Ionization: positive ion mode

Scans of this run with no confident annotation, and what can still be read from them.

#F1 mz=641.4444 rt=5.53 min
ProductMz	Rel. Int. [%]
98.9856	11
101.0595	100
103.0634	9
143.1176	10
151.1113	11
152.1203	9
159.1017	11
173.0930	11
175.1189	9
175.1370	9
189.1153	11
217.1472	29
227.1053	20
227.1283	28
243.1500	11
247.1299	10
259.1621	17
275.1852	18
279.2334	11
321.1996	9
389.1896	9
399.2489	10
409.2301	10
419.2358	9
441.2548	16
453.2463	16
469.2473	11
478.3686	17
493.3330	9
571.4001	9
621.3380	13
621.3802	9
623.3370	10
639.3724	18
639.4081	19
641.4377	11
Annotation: Composition C32H65O12+; not identified further. This scan alone may not settle the call.

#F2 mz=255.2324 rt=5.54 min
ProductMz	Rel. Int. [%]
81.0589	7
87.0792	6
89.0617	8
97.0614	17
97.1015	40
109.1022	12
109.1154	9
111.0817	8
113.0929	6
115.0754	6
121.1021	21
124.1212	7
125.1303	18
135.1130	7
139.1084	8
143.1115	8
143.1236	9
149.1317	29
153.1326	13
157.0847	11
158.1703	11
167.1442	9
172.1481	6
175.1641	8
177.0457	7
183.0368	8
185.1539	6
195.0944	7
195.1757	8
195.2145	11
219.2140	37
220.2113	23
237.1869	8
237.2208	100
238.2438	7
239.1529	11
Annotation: Composition C16H31O2+; not identified further.

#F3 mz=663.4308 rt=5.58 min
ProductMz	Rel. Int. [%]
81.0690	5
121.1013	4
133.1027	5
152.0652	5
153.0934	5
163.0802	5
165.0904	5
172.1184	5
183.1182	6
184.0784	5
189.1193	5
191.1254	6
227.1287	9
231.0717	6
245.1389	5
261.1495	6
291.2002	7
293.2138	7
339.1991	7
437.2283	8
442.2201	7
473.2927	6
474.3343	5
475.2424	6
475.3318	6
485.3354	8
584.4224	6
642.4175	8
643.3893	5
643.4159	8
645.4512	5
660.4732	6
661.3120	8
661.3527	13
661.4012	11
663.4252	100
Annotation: Tentative composition C32H64NaO12+. This ion alone may not settle the call.

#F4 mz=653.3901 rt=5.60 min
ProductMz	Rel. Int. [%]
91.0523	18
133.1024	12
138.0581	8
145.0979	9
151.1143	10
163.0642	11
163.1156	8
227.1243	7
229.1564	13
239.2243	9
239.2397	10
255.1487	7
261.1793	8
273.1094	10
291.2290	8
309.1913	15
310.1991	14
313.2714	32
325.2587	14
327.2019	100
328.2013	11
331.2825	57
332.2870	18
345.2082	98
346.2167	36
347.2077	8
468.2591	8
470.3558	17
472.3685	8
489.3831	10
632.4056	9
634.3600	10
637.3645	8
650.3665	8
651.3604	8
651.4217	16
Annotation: Composition C36H61O6S2+; not identified further. This scan alone may not settle the call.

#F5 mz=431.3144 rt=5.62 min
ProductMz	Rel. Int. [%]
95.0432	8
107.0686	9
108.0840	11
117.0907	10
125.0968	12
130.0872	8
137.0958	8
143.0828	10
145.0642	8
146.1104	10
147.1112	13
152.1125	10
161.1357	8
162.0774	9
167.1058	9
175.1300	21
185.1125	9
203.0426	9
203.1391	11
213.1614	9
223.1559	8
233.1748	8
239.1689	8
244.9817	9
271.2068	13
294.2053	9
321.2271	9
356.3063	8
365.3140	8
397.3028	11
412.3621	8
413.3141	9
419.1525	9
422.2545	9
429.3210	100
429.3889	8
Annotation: Tentative composition C27H43O4+. The call may need more than this one scan. Some main peaks are unassigned, so the spectrum may be mixed.

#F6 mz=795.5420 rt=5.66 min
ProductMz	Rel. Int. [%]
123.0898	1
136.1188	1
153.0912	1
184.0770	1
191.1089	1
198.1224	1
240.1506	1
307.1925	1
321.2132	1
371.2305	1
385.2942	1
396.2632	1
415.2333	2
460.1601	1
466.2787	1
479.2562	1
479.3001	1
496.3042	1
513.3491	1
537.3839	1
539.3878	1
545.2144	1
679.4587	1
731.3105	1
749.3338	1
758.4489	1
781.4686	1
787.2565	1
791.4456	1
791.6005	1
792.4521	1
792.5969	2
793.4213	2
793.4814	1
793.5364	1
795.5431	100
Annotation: Composition C39H80NaO14+; not identified further. This ion alone may not settle the call.

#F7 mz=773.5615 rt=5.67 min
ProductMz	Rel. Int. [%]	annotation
115.0741	13
117.0912	100	C6H13O2+
118.0948	12
159.1390	8
175.0934	4
175.1328	94	C9H19O3+
176.1371	16
227.1281	10	C12H19O4+
231.1592	5	C12H23O4+
233.1755	71
234.1793	12
291.2197	37
292.2187	4
309.2222	8	C22H29O+
347.2006	4	C24H27O2+
349.2595	25	C18H37O6+
350.2620	14
367.2698	8	C18H39O7+
401.1651	19	C15H29O12+
407.2965	17
419.1809	13
429.3227	5
437.1881	5
465.3504	8
466.3377	5
511.3989	4
523.3890	8
554.3522	4
727.3580	12
728.3604	7
729.3530	8
755.4754	5
769.4372	4
771.4249	6
771.4882	8
773.5577	41	precursor
Annotation: Tentatively CC(O)COC(C)COC(C)COC(C)COC(C)COC(C)COC(C)COC(C)COC(C)COC(C)COC(C)COC(C)COC(C)CO (C39H80O14, [M+H]+). This scan alone may not settle the call.
Ranked candidates for C39H80O14 [M+H]+: CC(O)COC(C)COC(C)COC(C)COC(C)COC(C)COC(C)COC(C)COC(C)COC(C)COC(C)COC(C)COC(C)CO, p=0.66; other, p=0.34

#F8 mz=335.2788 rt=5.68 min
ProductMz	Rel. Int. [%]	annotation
85.0697	5
85.1023	4
89.0600	20
91.0634	4
93.0708	6
97.0983	3
107.0708	10	C4H11O3+
109.0991	3
123.1197	5
133.0848	34
134.0891	4
141.1602	8
143.0776	4
149.0974	6
151.0937	10
169.0485	5
171.1142	3
174.1279	3
177.1119	12
178.1266	5
185.1265	5
195.0889	5
195.1229	100	C8H19O5+
196.1237	7
232.2091	4
239.1052	5
241.0765	3
275.0853	4
285.1246	4
310.2367	4
312.1506	5
317.1418	6
318.2252	5
326.1956	5
333.1676	3
333.2159	5
Annotation: C18H39O5+; most likely C18H38O5 as [M+H]+. No structure assigned. This scan alone may not settle the call.
Ranked candidates for C18H38O5 [M+H]+: 2-[2-[2-(2-decoxyethoxy)ethoxy]ethoxy]ethanol, CCCCCCCCCCOCCOCCOCCOCCO, p=0.31; other, p=0.69
